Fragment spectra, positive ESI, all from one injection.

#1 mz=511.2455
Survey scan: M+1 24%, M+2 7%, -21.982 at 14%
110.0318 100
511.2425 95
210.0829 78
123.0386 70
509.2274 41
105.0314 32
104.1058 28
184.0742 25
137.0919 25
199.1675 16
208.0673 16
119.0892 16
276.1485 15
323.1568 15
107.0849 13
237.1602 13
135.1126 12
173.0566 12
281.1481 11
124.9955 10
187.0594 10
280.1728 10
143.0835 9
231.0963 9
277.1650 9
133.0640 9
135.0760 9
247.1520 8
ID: Small ions: 143.0835 C11H11+, 107.0849 C8H11+, 104.1058 C5H14NO+. Commonly read as 104.1058 (choline), though other structures fit. No formula scored well. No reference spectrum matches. RT 435 s. CE 38.

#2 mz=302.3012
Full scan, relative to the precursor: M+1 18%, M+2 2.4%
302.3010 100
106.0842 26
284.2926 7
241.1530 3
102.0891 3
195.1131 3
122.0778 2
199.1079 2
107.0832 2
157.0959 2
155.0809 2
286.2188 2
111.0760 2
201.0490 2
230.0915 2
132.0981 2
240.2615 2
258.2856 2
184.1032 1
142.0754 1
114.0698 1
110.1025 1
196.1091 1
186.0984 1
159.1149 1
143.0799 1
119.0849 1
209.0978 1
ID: Best ion formula, uncertain: C18H40NO2+. A better scan would help confirm this. RT 438 s. CE 22.

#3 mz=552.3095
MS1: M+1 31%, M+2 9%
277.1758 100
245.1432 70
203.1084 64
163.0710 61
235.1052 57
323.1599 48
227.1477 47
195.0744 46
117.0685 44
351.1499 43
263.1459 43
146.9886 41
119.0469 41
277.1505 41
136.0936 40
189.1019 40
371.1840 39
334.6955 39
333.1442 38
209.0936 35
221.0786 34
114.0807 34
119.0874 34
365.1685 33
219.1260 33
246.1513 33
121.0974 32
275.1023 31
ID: Small ions: 117.0685 C9H9+. No formula scored well. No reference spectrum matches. RT 446 s. CE 42.

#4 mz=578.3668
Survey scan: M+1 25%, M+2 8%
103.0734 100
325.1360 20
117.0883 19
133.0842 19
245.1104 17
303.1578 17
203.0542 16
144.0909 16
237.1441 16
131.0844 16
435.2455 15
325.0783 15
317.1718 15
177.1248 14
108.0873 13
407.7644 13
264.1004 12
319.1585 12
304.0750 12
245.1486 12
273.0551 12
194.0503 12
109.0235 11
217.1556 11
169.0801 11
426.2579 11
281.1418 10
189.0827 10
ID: Small ions: 131.0844 C10H11+. No formula scored well. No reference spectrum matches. RT 446 s. CE 44.

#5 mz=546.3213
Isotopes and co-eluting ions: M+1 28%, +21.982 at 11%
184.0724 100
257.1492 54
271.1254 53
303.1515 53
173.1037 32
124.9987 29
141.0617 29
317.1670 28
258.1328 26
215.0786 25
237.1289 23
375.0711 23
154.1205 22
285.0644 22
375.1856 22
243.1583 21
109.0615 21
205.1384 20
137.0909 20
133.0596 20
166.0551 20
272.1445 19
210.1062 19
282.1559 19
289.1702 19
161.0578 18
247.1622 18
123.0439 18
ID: Small ions: 123.0439 C7H7O2+. No formula scored well. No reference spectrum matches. RT 452 s. CE 41.

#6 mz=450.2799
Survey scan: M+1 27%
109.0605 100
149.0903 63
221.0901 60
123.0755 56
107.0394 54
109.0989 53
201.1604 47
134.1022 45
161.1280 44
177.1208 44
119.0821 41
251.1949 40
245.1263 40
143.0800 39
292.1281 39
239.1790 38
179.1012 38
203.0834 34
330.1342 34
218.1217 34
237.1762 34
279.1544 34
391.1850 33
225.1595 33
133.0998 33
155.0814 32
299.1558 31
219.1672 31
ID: Small ions: 149.0903 C5H13N2O3+, 143.0800 C6H11N2O2+, 133.0998 C10H13+. No formula scored well. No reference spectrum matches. RT 452 s. CE 34.

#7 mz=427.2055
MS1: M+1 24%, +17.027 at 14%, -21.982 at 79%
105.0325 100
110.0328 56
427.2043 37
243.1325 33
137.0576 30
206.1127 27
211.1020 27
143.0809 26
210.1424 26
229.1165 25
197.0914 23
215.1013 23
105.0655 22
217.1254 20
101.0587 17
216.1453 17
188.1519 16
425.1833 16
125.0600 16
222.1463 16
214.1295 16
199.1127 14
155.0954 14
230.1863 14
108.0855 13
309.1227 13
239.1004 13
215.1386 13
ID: No formula scored well. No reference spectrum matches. RT 454 s. CE 32.

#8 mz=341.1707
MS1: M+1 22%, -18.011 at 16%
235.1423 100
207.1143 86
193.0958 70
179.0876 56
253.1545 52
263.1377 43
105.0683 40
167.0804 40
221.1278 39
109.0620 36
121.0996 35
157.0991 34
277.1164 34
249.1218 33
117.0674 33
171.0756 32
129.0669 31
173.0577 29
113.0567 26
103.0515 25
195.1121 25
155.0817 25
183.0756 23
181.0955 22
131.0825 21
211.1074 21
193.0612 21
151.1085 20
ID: Small ions: 157.0991 C12H13+, 121.0996 C9H13+, 105.0683 C8H9+. No formula scored well. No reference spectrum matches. RT 455 s. CE 25.

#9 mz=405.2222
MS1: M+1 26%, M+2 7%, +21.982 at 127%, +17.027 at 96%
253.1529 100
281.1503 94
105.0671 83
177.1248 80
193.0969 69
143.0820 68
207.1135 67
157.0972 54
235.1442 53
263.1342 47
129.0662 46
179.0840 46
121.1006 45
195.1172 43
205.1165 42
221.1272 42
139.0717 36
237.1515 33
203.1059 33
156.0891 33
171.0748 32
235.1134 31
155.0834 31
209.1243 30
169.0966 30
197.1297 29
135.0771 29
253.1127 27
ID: Small ions: 171.0748 C7H11N2O3+, 155.0834 C12H11+, 121.1006 C9H13+. No formula scored well. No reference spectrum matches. RT 455 s. CE 30.

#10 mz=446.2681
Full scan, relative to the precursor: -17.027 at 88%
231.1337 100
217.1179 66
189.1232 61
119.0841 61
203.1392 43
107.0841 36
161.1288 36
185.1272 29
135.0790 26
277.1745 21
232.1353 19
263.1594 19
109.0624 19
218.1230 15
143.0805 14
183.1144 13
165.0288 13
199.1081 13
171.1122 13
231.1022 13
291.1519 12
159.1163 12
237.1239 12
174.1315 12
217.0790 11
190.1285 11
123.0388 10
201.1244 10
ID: Small ions: 159.1163 C12H15+, 119.0841 C9H11+, 107.0841 C8H11+. No formula scored well. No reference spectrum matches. RT 457 s. CE 33.

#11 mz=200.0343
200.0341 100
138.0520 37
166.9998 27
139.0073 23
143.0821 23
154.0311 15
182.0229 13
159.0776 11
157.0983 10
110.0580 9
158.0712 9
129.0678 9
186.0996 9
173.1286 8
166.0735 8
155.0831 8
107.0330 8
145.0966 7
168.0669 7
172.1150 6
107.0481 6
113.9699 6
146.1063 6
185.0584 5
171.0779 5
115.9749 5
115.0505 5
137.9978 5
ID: Neutral losses: H2O to 182.0229. No formula scored well. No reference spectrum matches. RT 458 s. CE 14.

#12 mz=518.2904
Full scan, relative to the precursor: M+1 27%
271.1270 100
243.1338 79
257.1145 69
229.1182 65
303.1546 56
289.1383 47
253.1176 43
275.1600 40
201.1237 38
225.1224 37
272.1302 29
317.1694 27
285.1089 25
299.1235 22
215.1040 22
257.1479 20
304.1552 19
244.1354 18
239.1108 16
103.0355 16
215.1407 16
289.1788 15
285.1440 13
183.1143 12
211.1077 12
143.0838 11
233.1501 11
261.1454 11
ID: Small ions: 143.0838 C11H11+. No formula scored well. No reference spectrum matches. RT 460 s. CE 39.

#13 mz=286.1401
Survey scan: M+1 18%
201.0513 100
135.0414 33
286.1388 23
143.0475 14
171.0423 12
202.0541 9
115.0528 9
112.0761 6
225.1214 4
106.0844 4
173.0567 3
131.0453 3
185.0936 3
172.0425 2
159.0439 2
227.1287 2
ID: Ion formula C17H20NO3+; adduct and structure open. A better scan would help confirm this. Some main peaks are unassigned, so the spectrum may be mixed. RT 460 s. CE 20.

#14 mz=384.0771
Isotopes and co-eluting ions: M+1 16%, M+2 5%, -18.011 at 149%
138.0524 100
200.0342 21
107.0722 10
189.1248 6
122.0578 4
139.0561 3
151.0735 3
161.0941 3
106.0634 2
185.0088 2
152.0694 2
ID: Tentatively Pantoprazole, COc1ccnc(CS(=O)c2nc3cc(OC(F)F)ccc3[nH]2)c1OC (C16H15F2N3O4S, [M+H]+). RT 460 s. CE 28.

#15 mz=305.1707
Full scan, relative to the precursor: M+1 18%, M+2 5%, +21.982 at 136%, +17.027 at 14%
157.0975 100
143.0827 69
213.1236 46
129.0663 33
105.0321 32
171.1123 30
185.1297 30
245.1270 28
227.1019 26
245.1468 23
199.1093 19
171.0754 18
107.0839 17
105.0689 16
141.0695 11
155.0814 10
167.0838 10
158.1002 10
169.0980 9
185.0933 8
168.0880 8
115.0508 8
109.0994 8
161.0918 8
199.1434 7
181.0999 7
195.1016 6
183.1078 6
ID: Best ion formula, uncertain: C18H25O4+. This spectrum alone may not be enough to confirm it. Some main peaks are unassigned, so the spectrum may be mixed. RT 460 s. CE 22.

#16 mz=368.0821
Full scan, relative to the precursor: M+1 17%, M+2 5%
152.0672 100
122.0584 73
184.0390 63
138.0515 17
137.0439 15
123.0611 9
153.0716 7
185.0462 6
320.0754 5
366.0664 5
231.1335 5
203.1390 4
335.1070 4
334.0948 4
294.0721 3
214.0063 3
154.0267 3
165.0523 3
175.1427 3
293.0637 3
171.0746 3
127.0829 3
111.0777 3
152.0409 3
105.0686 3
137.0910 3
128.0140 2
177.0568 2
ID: Ion formula C16H16F2N3O3S+; adduct and structure open. Likely class: Benzimidazoles. RT 463 s. CE 27.
Peaks:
- 122.0584 C7H8NO+
- 184.0390 C8H7FNO3+

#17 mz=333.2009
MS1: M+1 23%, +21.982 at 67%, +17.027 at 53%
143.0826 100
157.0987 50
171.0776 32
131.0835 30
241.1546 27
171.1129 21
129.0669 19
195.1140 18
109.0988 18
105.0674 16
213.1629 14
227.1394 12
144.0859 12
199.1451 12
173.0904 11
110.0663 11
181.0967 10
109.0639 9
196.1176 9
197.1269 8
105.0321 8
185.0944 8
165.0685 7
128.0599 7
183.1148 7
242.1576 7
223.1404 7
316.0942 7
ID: Best ion formula, uncertain: C18H30NaO4+. RT 463 s. CE 24.
Peaks:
- 105.0321 C7H5O+
- 109.0639 C7H9O+
- 131.0835 C10H11+
- 171.0776 C10H12NaO+
- 183.1148 C14H15+
- 213.1629 C16H21+
- 227.1394 C14H20NaO+
- 241.1546 C15H22NaO+ (C3H8O3 lost)

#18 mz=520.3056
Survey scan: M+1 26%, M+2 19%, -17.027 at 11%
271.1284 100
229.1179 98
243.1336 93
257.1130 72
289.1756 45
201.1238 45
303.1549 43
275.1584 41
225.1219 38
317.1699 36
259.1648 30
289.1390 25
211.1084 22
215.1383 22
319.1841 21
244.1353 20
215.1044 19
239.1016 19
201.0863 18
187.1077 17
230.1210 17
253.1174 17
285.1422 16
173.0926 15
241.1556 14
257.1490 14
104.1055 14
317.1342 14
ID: Small ions: 104.1055 C5H14NO+. No formula scored well. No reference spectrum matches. RT 465 s. CE 39.

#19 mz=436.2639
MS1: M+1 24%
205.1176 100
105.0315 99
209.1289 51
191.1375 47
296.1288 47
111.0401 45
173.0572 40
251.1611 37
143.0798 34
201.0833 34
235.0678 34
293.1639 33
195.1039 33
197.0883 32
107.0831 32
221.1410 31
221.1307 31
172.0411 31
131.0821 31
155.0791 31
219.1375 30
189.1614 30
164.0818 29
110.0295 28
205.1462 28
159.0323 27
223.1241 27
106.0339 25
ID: Small ions: 143.0798 C6H11N2O2+. No formula scored well. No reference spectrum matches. RT 466 s. CE 32.

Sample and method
Source: Homo sapiens
Mass spectrometer: Agilent 6550 QTOF
Method: RPLC positive mode
Clinical group: unexplained infertility
Material: follicular fluid
Sample: sample source: Follicular fluid; fertility status: UI
Dataset: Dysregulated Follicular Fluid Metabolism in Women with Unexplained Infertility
